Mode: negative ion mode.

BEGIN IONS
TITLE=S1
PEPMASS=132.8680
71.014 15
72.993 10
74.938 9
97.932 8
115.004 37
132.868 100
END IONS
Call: No formula scored well. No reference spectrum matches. The spectrum may be mixed. RT 11.7 min. CE 77.

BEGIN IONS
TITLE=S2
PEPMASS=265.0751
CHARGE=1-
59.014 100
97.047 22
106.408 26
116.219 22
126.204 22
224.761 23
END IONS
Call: Best ion formula, uncertain: C10H17O6S-. Some main peaks are unassigned, so the spectrum may be mixed. RT 11.7 min. CE 77.

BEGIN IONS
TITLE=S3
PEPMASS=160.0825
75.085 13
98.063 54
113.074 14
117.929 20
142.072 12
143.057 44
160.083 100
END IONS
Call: Losses from the precursor: NH3 to 143.057, H2O to 142.072. No formula scored well. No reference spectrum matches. RT 11.7 min. CE 77.

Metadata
Acquired on: Thermo Orbitrap Exploris 240
Run type: pooled QC
Run details: material: Bacterial cells
Dataset: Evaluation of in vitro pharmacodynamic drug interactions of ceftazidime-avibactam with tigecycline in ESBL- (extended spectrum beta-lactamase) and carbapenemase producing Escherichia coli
